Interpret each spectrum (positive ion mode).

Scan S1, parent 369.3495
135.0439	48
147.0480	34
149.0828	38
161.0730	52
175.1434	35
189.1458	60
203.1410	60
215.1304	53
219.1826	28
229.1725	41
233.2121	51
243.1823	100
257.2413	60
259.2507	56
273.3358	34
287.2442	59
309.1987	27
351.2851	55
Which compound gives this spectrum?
Composition C27H45+; not identified further. A better scan would help confirm this. Some main peaks are unassigned, so the spectrum may be mixed. tR 75.7 min.

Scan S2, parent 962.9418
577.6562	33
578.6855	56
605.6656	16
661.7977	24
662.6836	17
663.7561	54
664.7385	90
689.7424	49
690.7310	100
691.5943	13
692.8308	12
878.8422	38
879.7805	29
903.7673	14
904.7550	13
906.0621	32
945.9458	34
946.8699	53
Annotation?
Best ion formula, uncertain: C62H124NO5+. A better scan would help confirm this. tR 75.2 min.

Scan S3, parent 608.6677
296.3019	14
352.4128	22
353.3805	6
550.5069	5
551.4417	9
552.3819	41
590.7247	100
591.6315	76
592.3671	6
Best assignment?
Likely inorganic or metal-containing ion. tR 75.9 min.

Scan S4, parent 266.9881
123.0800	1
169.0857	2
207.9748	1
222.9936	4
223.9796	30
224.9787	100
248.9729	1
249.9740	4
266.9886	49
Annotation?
Likely inorganic or metal-containing ion. tR 76.0 min.

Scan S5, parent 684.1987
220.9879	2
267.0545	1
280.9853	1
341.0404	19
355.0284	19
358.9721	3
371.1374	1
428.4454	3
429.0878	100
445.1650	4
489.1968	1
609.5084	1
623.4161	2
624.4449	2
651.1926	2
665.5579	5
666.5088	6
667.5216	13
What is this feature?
Likely siloxane background ion. A better scan would help confirm this. tR 75.8 min.

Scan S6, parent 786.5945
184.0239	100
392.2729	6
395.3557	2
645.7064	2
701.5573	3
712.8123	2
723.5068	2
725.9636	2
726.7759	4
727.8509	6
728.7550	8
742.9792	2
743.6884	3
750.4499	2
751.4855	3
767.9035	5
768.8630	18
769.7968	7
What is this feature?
Best ion formula, uncertain: C44H85NO8P+. Class: Glycerophospholipids. A better scan would help confirm this. tR 75.7 min.
Assigned peaks: m/z 184.0239 C7H6NO5+

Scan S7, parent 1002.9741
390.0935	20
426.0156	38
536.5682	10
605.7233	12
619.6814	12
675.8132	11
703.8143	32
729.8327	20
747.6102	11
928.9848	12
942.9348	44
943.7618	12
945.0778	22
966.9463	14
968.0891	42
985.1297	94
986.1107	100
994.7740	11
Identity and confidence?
Best ion formula, uncertain: C65H128NO5+. A better scan would help confirm this. tR 75.1 min.

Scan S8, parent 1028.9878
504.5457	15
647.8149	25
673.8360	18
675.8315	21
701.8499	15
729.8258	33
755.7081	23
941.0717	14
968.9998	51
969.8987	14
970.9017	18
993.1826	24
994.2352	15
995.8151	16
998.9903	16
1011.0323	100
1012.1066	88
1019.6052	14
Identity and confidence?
Best ion formula, uncertain: C67H130NO5+. A better scan would help confirm this. tR 75.2 min.

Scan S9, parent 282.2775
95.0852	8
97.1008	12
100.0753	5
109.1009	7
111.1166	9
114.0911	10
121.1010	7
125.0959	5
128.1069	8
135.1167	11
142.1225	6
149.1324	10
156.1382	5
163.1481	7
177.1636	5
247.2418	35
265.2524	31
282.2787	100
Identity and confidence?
Tentatively the lipid FA 18:1 amide (C18H35NO, [M+H]+). tR 75.6 min.
Assigned peaks: m/z 282.2787 C18H36NO+ precursor; m/z 265.2524 C18H33O+ (loss of NH3); m/z 247.2418 C18H31+ (loss of H2O + NH3); m/z 156.1382 C9H18NO+; m/z 149.1324 C11H17+; m/z 142.1225 C8H16NO+; m/z 135.1167 C10H15+; m/z 128.1069 C7H14NO+; m/z 125.0959 C8H13O+; m/z 121.1010 C9H13+; m/z 114.0911 C6H12NO+; m/z 111.1166 C8H15+; m/z 109.1009 C8H13+; m/z 100.0753 C5H10NO+; m/z 97.1008 C7H13+; m/z 95.0852 C7H11+

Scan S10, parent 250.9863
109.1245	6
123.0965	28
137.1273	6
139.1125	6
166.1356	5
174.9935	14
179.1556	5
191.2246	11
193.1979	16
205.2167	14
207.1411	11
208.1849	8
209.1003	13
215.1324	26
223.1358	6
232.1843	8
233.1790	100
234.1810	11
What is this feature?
Likely inorganic or metal-containing ion. A better scan would help confirm this. tR 75.6 min.

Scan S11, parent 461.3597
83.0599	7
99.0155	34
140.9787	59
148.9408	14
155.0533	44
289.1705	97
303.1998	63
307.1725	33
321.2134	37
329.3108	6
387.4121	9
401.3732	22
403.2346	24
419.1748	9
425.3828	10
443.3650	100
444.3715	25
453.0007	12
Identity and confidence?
Best ion formula, uncertain: C29H49O4+. A better scan would help confirm this. Some main peaks are unassigned, so the spectrum may be mixed. tR 75.5 min.

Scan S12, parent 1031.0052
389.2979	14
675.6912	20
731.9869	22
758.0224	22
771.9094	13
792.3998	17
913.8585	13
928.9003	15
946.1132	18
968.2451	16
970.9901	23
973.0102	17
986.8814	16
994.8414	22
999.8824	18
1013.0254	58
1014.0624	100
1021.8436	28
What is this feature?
Best ion formula, uncertain: C67H132NO5+. tR 75.9 min.

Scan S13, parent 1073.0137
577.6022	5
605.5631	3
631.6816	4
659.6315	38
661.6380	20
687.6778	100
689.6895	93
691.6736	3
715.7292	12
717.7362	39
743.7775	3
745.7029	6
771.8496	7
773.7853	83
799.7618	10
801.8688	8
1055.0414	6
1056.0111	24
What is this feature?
Best ion formula, uncertain: C69H134NO6+. A better scan would help confirm this. tR 75.4 min.

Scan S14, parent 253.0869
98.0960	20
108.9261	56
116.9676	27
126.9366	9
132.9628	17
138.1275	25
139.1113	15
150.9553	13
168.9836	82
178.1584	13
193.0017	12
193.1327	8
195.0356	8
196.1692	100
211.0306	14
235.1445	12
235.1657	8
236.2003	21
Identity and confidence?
No formula scored well. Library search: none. tR 75.2 min.

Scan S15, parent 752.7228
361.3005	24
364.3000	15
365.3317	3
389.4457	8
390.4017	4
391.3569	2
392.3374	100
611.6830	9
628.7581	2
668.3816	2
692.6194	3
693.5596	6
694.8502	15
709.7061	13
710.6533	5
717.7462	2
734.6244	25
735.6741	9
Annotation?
Best ion formula, uncertain: C51H94NO2+. Some main peaks are unassigned, so the spectrum may be mixed. tR 76.0 min.

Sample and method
Species: Homo sapiens
MS platform: LTQ Orbitrap Velos
Study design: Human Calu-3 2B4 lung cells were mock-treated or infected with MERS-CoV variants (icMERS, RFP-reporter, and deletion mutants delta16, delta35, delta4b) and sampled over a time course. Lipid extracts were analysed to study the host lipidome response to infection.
Time: 24 hours
Treatment: mock infection
Method: lipidomics, positive mode
Material: Calu-3 2B4 cells
Title: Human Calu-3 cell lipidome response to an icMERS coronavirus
